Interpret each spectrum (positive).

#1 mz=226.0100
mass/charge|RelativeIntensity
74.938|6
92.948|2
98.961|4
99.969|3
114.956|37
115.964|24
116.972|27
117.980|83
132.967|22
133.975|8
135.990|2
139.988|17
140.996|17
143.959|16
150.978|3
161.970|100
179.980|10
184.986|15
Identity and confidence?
Likely inorganic or metal-containing ion. Retention 6.4 min.

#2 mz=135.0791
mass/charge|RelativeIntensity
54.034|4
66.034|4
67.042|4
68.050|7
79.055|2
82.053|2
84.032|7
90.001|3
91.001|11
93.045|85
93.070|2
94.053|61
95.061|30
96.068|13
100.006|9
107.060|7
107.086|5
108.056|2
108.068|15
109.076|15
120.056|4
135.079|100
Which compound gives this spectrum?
Precursor loses HCN to 108.068. Small ions: 107.086 C8H11+, 107.060 C6H7N2+, 95.061 C5H7N2+, 93.045 C5H5N2+, 68.050 C4H6N+, 66.034 C4H4N+. Retention 6.4 min.

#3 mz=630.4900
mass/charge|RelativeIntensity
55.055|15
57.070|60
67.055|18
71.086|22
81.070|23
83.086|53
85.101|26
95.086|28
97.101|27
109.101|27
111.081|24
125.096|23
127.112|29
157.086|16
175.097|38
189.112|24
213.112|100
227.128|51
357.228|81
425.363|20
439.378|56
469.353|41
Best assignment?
Small ions: 157.086 C8H13O3+, 109.101 C8H13+, 97.101 C7H13+, 95.086 C7H11+, 85.101 C6H13+, 83.086 C6H11+, 81.070 C6H9+, 71.086 C5H11+, 67.055 C5H7+, 57.070 C4H9+, 55.055 C4H7+. Retention 6.4 min.

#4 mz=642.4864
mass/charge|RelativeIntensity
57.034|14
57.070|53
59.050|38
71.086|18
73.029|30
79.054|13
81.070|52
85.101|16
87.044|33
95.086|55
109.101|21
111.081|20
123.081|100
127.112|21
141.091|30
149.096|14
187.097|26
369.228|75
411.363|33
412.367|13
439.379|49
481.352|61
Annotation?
Small ions: 109.101 C8H13+, 95.086 C7H11+, 87.044 C4H7O2+, 85.101 C6H13+, 81.070 C6H9+, 79.054 C6H7+, 73.029 C3H5O2+, 71.086 C5H11+, 59.050 C3H7O+, 57.070 C4H9+, 57.034 C3H5O+. Retention 6.5 min.

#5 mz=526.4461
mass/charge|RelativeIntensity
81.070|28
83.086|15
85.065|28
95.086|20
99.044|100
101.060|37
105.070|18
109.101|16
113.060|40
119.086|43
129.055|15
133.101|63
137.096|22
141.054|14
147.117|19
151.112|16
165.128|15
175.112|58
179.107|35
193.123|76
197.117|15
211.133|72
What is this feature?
Tentative formulas, best first: C31H60NO5+, score 0.84. Under C31H60NO5+: main product ions: 211.133 C12H19O3+, 197.117 C11H17O3+, 193.123 C12H17O2+, 179.107 C11H15O2+, 175.112 C12H15O+, 165.128 C11H17O+, 151.112 C10H15O+, 147.117 C11H15+, 141.054 C7H9O3+, 137.096 C9H13O+, 129.055 C6H9O3+, 119.086 C9H11+, 113.060 C6H9O2+, 109.101 C8H13+, 105.070 C8H9+, 101.060 C5H9O2+, 99.044 C5H7O2+, 95.086 C7H11+, 85.065 C5H9O+, 83.086 C6H11+, 81.070 C6H9+. Retention 6.5 min.

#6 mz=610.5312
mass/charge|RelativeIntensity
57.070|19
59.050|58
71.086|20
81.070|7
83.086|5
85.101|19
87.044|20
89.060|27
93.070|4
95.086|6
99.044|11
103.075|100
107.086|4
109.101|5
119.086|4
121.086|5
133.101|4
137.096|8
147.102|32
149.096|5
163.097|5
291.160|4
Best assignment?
Small ions: 147.102 C7H15O3+, 137.096 C9H13O+, 109.101 C8H13+, 95.086 C7H11+, 89.060 C4H9O2+, 87.044 C4H7O2+, 85.101 C6H13+, 81.070 C6H9+, 71.086 C5H11+, 59.050 C3H7O+, 57.070 C4H9+. Often a marker: 89.060 (polyethylene glycol unit); isomers are possible. Retention 6.5 min.

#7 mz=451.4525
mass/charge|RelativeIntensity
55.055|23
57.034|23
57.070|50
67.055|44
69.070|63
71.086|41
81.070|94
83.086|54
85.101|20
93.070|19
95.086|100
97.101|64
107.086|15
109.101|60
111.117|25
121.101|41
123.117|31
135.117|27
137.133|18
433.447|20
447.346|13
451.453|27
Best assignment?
Tentative formulas, best first: C30H59O2+, score 0.66. Under C30H59O2+: assigned ions: 137.133 C10H17+, 135.117 C10H15+, 123.117 C9H15+, 111.117 C8H15+, 109.101 C8H13+, 107.086 C8H11+, 97.101 C7H13+, 95.086 C7H11+, 93.070 C7H9+, 85.101 C6H13+, 83.086 C6H11+, 81.070 C6H9+, 71.086 C5H11+, 69.070 C5H9+, 67.055 C5H7+, 57.070 C4H9+, 57.034 C3H5O+, 55.055 C4H7+. Retention 6.5 min.

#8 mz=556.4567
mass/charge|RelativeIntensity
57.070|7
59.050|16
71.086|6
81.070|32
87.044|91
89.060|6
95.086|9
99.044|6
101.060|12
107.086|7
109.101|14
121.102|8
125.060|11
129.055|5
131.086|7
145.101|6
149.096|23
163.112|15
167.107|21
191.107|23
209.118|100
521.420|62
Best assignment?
C32H62NO6+; most likely C32H58O6 as [M+NH4]+. No structure assigned. Retention 6.5 min.
Peaks:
  57.070 = C4H9+
  59.050 = C3H7O+
  71.086 = C5H11+
  81.070 = C6H9+
  87.044 = C4H7O2+
  95.086 = C7H11+
  99.044 = C5H7O2+
  101.060 = C5H9O2+
  107.086 = C8H11+
  109.101 = C8H13+
  125.060 = C7H9O2+
  129.055 = C6H9O3+
  131.086 = C10H11+
  145.101 = C11H13+
  149.096 = C10H13O+
  163.112 = C11H15O+
  167.107 = C10H15O2+
  191.107 = C12H15O2+
  209.118 = C12H17O3+
  521.420 = C32H57O5+ (loss of H2O + NH3)

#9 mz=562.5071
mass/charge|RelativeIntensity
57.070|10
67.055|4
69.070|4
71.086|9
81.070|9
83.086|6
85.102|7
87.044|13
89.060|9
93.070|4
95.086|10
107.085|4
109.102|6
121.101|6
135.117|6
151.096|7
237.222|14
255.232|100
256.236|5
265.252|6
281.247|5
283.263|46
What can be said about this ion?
Tentative composition C32H68NO6+. Retention 6.5 min.
Peaks:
  57.070 = C4H9+
  69.070 = C5H9+
  71.086 = C5H11+
  81.070 = C6H9+
  83.086 = C6H11+
  85.102 = C6H13+
  87.044 = C4H7O2+
  93.070 = C7H9+
  95.086 = C7H11+
  107.085 = C8H11+
  109.102 = C8H13+
  135.117 = C10H15+
  151.096 = C6H15O4+
  237.222 = C16H29O+
  255.232 = C16H31O2+
  265.252 = C18H33O+
  281.247 = C18H33O2+
  283.263 = C18H35O2+

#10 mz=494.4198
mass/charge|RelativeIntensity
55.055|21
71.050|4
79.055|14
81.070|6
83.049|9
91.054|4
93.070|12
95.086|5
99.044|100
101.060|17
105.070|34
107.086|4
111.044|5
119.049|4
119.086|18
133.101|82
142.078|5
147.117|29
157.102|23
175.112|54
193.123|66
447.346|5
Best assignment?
C30H56NO4+; most likely C30H52O4 as [M+NH4]+. No structure assigned. Retention 6.5 min.
Peaks:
  55.055 = C4H7+
  71.050 = C4H7O+
  79.055 = C6H7+
  81.070 = C6H9+
  83.049 = C5H7O+
  91.054 = C7H7+
  93.070 = C7H9+
  95.086 = C7H11+
  99.044 = C5H7O2+
  101.060 = C5H9O2+
  105.070 = C8H9+
  107.086 = C8H11+
  111.044 = C6H7O2+
  119.086 = C9H11+
  147.117 = C11H15+
  157.102 = C12H13+
  175.112 = C12H15O+
  193.123 = C12H17O2+

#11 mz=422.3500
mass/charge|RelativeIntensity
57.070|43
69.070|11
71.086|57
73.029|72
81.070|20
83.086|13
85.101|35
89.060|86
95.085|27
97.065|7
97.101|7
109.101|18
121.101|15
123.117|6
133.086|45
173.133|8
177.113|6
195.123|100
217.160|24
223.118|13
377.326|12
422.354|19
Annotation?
C22H48NO6+; most likely C22H44O6 as [M+NH4]+. No structure assigned. Retention 6.5 min.
Peaks:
  57.070 = C4H9+
  69.070 = C5H9+
  71.086 = C5H11+
  73.029 = C3H5O2+
  81.070 = C6H9+
  83.086 = C6H11+
  85.101 = C6H13+
  95.085 = C7H11+
  97.065 = C6H9O+
  97.101 = C7H13+
  109.101 = C8H13+
  123.117 = C9H15+
  173.133 = C13H17+
  195.123 = C8H19O5+
  217.160 = C15H21O+
  223.118 = C9H19O6+ (loss of C13H29N)
  377.326 = C21H45O5+ (loss of CH3NO)
Candidates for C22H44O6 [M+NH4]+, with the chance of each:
  CCCCCCCCCCCCCOCCOCCOCCOCCOC=O (in silico), p=20%
  something else, p=80%

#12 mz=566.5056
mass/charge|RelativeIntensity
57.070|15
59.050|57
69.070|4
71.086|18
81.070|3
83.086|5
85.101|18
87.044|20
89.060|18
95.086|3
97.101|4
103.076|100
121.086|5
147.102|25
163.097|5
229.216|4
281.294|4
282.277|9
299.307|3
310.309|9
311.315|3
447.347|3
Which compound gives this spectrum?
Small ions: 89.060 C4H9O2+, 87.044 C4H7O2+, 85.101 C6H13+, 83.086 C6H11+, 71.086 C5H11+, 59.050 C3H7O+, 57.070 C4H9+. Often a marker: 89.060 (polyethylene glycol unit); isomers are possible. Retention 6.5 min.

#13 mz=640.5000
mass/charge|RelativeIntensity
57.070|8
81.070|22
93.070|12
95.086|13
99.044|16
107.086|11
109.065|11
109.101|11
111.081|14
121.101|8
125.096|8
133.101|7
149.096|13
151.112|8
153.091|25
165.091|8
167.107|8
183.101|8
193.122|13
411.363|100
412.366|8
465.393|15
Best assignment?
Small ions: 109.101 C8H13+, 109.065 C7H9O+, 107.086 C8H11+, 99.044 C5H7O2+, 95.086 C7H11+, 93.070 C7H9+, 81.070 C6H9+, 57.070 C4H9+. Retention 6.5 min.

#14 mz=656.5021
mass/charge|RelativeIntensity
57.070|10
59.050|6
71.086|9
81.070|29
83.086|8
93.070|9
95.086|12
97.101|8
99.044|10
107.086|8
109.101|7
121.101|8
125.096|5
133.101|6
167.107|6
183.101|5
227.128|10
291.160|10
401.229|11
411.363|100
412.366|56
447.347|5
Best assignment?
Small ions: 109.101 C8H13+, 107.086 C8H11+, 99.044 C5H7O2+, 97.101 C7H13+, 95.086 C7H11+, 93.070 C7H9+, 83.086 C6H11+, 81.070 C6H9+, 71.086 C5H11+, 59.050 C3H7O+, 57.070 C4H9+. Retention 6.5 min.

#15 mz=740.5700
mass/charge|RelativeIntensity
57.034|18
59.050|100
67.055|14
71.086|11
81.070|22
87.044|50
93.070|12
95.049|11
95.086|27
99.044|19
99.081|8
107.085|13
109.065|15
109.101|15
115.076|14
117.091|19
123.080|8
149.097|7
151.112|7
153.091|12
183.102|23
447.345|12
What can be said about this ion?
Tentative composition C42H78NO9+. This scan alone may not settle the call. Retention 6.5 min.
Peaks:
  57.034 = C3H5O+
  59.050 = C3H7O+
  67.055 = C5H7+
  71.086 = C5H11+
  81.070 = C6H9+
  87.044 = C4H7O2+
  93.070 = C7H9+
  95.049 = C6H7O+
  95.086 = C7H11+
  99.044 = C5H7O2+
  99.081 = C6H11O+
  107.085 = C8H11+
  109.065 = C7H9O+
  109.101 = C8H13+
  115.076 = C6H11O2+
  117.091 = C6H13O2+
  149.097 = C10H13O+
  151.112 = C10H15O+
  153.091 = C9H13O2+
  183.102 = C10H15O3+
  447.345 = C28H47O4+

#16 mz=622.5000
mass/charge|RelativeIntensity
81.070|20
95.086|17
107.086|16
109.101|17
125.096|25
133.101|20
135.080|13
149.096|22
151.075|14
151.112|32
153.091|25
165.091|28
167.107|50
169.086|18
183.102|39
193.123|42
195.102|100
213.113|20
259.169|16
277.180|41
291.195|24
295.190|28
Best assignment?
Small ions: 149.096 C10H13O+, 109.101 C8H13+, 107.086 C8H11+, 95.086 C7H11+, 81.070 C6H9+. Retention 6.5 min.

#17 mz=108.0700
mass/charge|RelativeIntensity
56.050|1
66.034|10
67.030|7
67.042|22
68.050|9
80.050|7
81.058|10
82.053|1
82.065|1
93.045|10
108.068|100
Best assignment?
Small ions: 93.045 C5H5N2+, 80.050 C5H6N+, 68.050 C4H6N+, 67.030 C3H3N2+, 66.034 C4H4N+. Retention 6.5 min.

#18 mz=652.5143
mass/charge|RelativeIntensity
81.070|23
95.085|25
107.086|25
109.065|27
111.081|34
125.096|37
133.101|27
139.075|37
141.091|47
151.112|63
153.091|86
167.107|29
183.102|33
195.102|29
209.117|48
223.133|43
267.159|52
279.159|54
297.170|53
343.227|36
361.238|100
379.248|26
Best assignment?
Tentative composition C38H70NO7+. Retention 6.5 min.
Peaks:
  81.070 = C6H9+
  95.085 = C7H11+
  107.086 = C8H11+
  109.065 = C7H9O+
  111.081 = C7H11O+
  139.075 = C8H11O2+
  141.091 = C8H13O2+
  151.112 = C10H15O+
  153.091 = C9H13O2+
  167.107 = C10H15O2+
  183.102 = C10H15O3+
  195.102 = C11H15O3+
  209.117 = C12H17O3+
  223.133 = C13H19O3+
  267.159 = C15H23O4+
  279.159 = C16H23O4+
  297.170 = C16H25O5+
  343.227 = C22H31O3+
  379.248 = C22H35O5+

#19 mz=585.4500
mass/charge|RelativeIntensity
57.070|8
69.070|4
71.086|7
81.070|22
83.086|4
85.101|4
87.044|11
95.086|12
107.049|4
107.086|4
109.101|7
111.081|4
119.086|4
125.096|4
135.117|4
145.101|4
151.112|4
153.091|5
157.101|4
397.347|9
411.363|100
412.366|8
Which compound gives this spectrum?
Tentative formulas, best first: C37H61O5+, score 0.66. Under C37H61O5+: fragments: 411.363 C29H47O+, 397.347 C28H45O+, 153.091 C9H13O2+, 151.112 C10H15O+, 145.101 C11H13+, 119.086 C9H11+, 109.101 C8H13+, 107.086 C8H11+, 95.086 C7H11+, 87.044 C4H7O2+, 85.101 C6H13+, 83.086 C6H11+, 81.070 C6H9+, 71.086 C5H11+, 69.070 C5H9+, 57.070 C4H9+. Retention 6.5 min.

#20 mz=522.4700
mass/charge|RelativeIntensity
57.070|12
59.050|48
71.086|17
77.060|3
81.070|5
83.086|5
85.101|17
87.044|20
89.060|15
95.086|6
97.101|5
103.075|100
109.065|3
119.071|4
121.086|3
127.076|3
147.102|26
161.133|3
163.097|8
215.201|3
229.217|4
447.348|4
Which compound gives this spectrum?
Small ions: 95.086 C7H11+, 89.060 C4H9O2+, 87.044 C4H7O2+, 85.101 C6H13+, 81.070 C6H9+, 71.086 C5H11+, 59.050 C3H7O+, 57.070 C4H9+. Retention 6.6 min.

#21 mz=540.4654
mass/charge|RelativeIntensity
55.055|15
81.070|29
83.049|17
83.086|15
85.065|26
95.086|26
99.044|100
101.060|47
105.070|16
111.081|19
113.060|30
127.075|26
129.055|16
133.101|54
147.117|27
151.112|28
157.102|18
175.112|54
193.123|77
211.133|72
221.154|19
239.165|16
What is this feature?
Tentative composition C32H62NO5+. Retention 6.6 min.
Peaks:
  55.055 = C4H7+
  81.070 = C6H9+
  83.049 = C5H7O+
  83.086 = C6H11+
  85.065 = C5H9O+
  95.086 = C7H11+
  99.044 = C5H7O2+
  101.060 = C5H9O2+
  105.070 = C8H9+
  111.081 = C7H11O+
  113.060 = C6H9O2+
  127.075 = C7H11O2+
  129.055 = C6H9O3+
  147.117 = C11H15+
  151.112 = C10H15O+
  157.102 = C12H13+
  175.112 = C12H15O+
  193.123 = C12H17O2+
  211.133 = C12H19O3+
  221.154 = C14H21O2+
  239.165 = C14H23O3+

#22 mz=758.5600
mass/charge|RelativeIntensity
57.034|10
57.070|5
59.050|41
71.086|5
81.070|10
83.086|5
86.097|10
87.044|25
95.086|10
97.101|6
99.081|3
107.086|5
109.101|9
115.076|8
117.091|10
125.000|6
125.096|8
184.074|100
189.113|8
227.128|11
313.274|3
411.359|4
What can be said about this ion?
Small ions: 115.076 C6H11O2+, 109.101 C8H13+, 107.086 C8H11+, 97.101 C7H13+, 95.086 C7H11+, 87.044 C4H7O2+, 86.097 C5H12N+, 81.070 C6H9+, 59.050 C3H7O+, 57.070 C4H9+, 57.034 C3H5O+. Retention 6.6 min.

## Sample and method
Organism: Homo sapiens
MS platform: Q Exactive
Study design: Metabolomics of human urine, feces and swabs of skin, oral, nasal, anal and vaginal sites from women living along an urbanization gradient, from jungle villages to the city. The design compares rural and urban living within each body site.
Extract: ethanol-water (9:1)
Method: C18 positive ESI, Q Exactive
Material: anal region
Clinical group: healthy
Project: Amerindians UrbanizationGradient
